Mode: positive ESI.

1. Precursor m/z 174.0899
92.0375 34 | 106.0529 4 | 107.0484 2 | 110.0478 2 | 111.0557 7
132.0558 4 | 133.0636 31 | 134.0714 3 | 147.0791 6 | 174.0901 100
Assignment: Precursor loses HCN to 147.0791. Low-mass fragments fit 134.0714 C7H8N3+, 132.0558 C7H6N3+. Formula: undetermined. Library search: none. tR 11.1 min.

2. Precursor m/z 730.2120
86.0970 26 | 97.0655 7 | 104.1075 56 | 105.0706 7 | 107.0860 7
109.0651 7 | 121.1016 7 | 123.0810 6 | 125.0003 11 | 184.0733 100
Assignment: Low-mass fragments fit 123.0810 C8H11O+, 121.1016 C9H13+, 109.0651 C7H9O+, 107.0860 C8H11+, 105.0706 C8H9+, 104.1075 C5H14NO+, 97.0655 C6H9O+, 86.0970 C5H12N+. Formula: undetermined. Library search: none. tR 10.3 min.

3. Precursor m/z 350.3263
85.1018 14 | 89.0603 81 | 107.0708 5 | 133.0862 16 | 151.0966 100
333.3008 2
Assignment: Tentatively 2-[2-(2-tridecoxyethoxy)ethoxy]ethanol, CCCCCCCCCCCCCOCCOCCOCCO or a related isomer (C19H40O4, [M+NH4]+). Class: Organooxygen compounds. Confidence 0.50. tR 11.1 min.
Peak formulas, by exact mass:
85.1018 C6H13+
107.0708 C4H11O3+
151.0966 C6H15O4+
Structure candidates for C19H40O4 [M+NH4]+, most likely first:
2-[2-(2-tridecoxyethoxy)ethoxy]ethanol, CCCCCCCCCCCCCOCCOCCOCCO, p=0.50
2-[2-(2-tridecan-2-yloxyethoxy)ethoxy]ethanol, CCCCCCCCCCCC(C)OCCOCCOCCO, p=0.09
not listed, p=0.41

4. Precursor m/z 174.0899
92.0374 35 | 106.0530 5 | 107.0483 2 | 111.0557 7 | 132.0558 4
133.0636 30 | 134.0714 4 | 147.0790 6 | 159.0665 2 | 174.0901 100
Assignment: Precursor loses HCN to 147.0790. Low-mass fragments fit 134.0714 C7H8N3+, 132.0558 C7H6N3+. Formula: undetermined. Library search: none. tR 11.3 min.

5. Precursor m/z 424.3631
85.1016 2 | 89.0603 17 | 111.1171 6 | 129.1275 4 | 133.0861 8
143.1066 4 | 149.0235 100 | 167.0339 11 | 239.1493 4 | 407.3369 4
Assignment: Composition C22H50NO6+; not identified further. tR 10.9 min.

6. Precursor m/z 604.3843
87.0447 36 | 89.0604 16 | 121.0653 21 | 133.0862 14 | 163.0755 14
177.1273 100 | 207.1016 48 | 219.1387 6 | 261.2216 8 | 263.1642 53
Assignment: [M+NH4]+ of C34H50O8, probably Cc1cc(CCC(=O)OCCOCCOCCOC(=O)CCc2cc(C)c(O)c(C(C)(C)C)c2)cc(C(C)(C)C)c1O. Class: Benzene and substituted derivatives. Confidence 0.83. tR 10.8 min.
Peak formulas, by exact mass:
87.0447 C4H7O2+
121.0653 C8H9O+
163.0755 C10H11O2+
177.1273 C12H17O+
207.1016 C12H15O3+
219.1387 C14H19O2+
261.2216 C18H29O+
263.1642 C16H23O3+
Structure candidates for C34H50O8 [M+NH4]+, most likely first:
Cc1cc(CCC(=O)OCCOCCOCCOC(=O)CCc2cc(C)c(O)c(C(C)(C)C)c2)cc(C(C)(C)C)c1O, p=0.83
not listed, p=0.17

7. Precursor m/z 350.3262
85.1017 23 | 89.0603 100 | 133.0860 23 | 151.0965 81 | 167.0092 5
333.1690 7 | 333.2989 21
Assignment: Tentatively 2-[2-(2-tridecoxyethoxy)ethoxy]ethanol, CCCCCCCCCCCCCOCCOCCOCCO or a related isomer (C19H40O4, [M+NH4]+). Class: Organooxygen compounds. Confidence 0.56. tR 11.2 min.
Peak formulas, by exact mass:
85.1017 C6H13+
151.0965 C6H15O4+
Structure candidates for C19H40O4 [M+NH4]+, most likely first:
2-[2-(2-tridecoxyethoxy)ethoxy]ethanol, CCCCCCCCCCCCCOCCOCCOCCO, p=0.56
not listed, p=0.44

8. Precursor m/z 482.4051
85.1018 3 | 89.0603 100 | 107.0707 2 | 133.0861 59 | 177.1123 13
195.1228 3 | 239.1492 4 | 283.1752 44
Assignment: C25H56NO7+; most likely C25H52O7 as [M+NH4]+. No structure assigned. Confidence 0.89. tR 11.0 min.
Peak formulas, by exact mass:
283.1752 C12H27O7+
Structure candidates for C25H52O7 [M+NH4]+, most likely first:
CCCCCCCCCCCCCOCCOCCOCCOCCOCCOCCO, p=0.27
CCCCCCCCCCCC(C)OCCOCCOCCOCCOCCOCCO (in silico), p=0.08
not listed, p=0.65

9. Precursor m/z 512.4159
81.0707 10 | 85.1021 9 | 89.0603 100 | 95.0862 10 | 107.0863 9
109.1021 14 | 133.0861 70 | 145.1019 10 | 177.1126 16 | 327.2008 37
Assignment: Best ion formula, uncertain: C26H58NO8+. Confidence 0.68. tR 10.6 min.
Peak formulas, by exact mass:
81.0707 C6H9+
85.1021 C6H13+
89.0603 C4H9O2+
95.0862 C7H11+
107.0863 C8H11+
109.1021 C8H13+
177.1126 C8H17O4+
Structure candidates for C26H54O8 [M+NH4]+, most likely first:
Dodecylheptaglycol, CCCCCCCCCCCCOCCOCCOCCOCCOCCOCCOCCO, p=0.20
not listed, p=0.80

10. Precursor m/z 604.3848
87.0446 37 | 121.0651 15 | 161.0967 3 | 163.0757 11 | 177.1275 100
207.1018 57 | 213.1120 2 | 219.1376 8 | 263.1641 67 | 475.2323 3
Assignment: [M+NH4]+ of C34H50O8, probably Cc1cc(CCC(=O)OCCOCCOCCOC(=O)CCc2cc(C)c(O)c(C(C)(C)C)c2)cc(C(C)(C)C)c1O. Class: Benzene and substituted derivatives. Confidence 0.84. tR 10.9 min.
Peak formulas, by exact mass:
87.0446 C4H7O2+
121.0651 C8H9O+
163.0757 C10H11O2+
177.1275 C12H17O+
207.1018 C12H15O3+
219.1376 C14H19O2+
263.1641 C16H23O3+
Structure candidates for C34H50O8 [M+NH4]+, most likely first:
Cc1cc(CCC(=O)OCCOCCOCCOC(=O)CCc2cc(C)c(O)c(C(C)(C)C)c2)cc(C(C)(C)C)c1O, p=0.84
not listed, p=0.16

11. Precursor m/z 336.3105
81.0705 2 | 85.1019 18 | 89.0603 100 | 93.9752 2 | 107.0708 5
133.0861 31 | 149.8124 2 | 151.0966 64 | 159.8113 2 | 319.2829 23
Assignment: [M+NH4]+ of C18H38O4; probably Triethylene Glycol Monododecyl Ether, CCCCCCCCCCCCOCCOCCOCCO or a near isomer. Confidence 0.72. tR 11.1 min.
Peak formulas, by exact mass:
85.1019 C6H13+
107.0708 C4H11O3+
151.0966 C6H15O4+
Structure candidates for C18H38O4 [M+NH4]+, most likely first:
Triethylene Glycol Monododecyl Ether, CCCCCCCCCCCCOCCOCCOCCO, p=0.72
2-[2-[2-(10-methylundecoxy)ethoxy]ethoxy]ethanol, CC(C)CCCCCCCCCOCCOCCOCCO, p=0.06
2-[2-[2-(3-methylundecoxy)ethoxy]ethoxy]ethanol, CCCCCCCCC(C)CCOCCOCCOCCO, p=0.05
2-[2-[2-(9-methylundecoxy)ethoxy]ethoxy]ethanol, CCC(C)CCCCCCCCOCCOCCOCCO, p=0.04
2-[2-[2-(5-methylundecoxy)ethoxy]ethoxy]ethanol, CCCCCCC(C)CCCCOCCOCCOCCO, p=0.03
not listed, p=0.10

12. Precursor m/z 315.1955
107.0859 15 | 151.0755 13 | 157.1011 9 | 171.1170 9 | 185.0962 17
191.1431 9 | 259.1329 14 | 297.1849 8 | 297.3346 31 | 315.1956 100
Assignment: Composition C20H27O3+; not identified further. Confidence 1.00. tR 10.6 min.
Peak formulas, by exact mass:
107.0859 C8H11+
151.0755 C9H11O2+
171.1170 C13H15+
185.0962 C13H13O+
191.1431 C13H19O+
259.1329 C16H19O3+
297.1849 C20H25O2+
315.1956 C20H27O3+ (precursor)

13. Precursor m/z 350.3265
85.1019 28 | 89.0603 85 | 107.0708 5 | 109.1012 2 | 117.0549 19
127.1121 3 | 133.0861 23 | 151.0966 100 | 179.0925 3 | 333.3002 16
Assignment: Tentatively 2-[2-(2-tridecoxyethoxy)ethoxy]ethanol, CCCCCCCCCCCCCOCCOCCOCCO or a related isomer (C19H40O4, [M+NH4]+). Class: Organooxygen compounds. Confidence 0.56. tR 11.0 min.
Peak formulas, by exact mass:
85.1019 C6H13+
107.0708 C4H11O3+
117.0549 C5H9O3+
151.0966 C6H15O4+
333.3002 C19H41O4+
Structure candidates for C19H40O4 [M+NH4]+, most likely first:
2-[2-(2-tridecoxyethoxy)ethoxy]ethanol, CCCCCCCCCCCCCOCCOCCOCCO, p=0.56
not listed, p=0.44

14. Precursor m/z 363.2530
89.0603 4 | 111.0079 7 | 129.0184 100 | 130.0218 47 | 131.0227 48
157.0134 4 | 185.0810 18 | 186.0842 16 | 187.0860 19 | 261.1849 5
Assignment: Composition C22H35O4+; not identified further. A better scan would help confirm this. tR 10.7 min.

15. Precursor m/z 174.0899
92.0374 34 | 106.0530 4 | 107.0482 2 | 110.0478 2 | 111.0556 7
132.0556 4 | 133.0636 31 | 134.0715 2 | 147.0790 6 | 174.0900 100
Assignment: Precursor loses HCN to 147.0790. Low-mass fragments fit 134.0715 C7H8N3+, 132.0556 C7H6N3+. Formula: undetermined. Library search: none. tR 11.2 min.

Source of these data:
Source given for the study: environmental samples
Instrument: Q Exactive
Preparation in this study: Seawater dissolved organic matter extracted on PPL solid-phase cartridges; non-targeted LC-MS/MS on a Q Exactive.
Extract: PPL solid-phase extraction
Material: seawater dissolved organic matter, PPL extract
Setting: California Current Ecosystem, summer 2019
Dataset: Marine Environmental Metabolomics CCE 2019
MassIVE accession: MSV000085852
